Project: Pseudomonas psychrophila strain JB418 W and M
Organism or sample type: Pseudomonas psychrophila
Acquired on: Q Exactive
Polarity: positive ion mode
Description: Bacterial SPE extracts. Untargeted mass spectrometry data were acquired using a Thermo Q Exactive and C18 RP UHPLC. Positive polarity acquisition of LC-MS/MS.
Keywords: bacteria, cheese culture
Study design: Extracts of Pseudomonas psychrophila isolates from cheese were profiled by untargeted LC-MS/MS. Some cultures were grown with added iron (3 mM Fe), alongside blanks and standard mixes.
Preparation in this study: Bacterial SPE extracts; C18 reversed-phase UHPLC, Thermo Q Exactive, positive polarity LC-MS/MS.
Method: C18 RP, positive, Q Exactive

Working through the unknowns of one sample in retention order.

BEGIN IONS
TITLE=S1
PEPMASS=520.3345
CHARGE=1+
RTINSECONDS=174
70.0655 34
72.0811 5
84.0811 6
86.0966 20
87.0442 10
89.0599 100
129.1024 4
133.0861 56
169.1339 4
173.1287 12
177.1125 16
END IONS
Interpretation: Ion formula probably C22H50NO12+. Likely class: Organooxygen compounds. Confidence 0.81.
Peak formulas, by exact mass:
87.0442 C4H7O2+
89.0599 C4H9O2+
133.0861 C6H13O3+
177.1125 C8H17O4+

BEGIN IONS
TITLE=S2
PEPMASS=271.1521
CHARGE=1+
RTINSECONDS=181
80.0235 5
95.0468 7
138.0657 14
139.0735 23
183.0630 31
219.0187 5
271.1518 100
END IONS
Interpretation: Candidate ion formulas, none certain: C12H24NaO5+ (score 0.19, explains 90%).

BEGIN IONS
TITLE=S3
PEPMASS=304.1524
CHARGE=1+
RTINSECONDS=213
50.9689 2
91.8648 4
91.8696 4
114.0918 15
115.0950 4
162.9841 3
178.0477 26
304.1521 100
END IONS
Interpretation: Tentatively Cycloheximide, CC1CC(C)C(=O)C(C(O)CC2CC(=O)NC(=O)C2)C1 or a related isomer (C15H23NO4, [M+Na]+). Confidence 0.58.
Possible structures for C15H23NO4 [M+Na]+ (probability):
Cycloheximide, CC1CC(C)C(=O)C(C(O)CC2CC(=O)NC(=O)C2)C1: 0.37
something else: 0.63
Peak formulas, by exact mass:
114.0918 C6H12NO+
178.0477 C7H9NNaO3+
304.1521 precursor
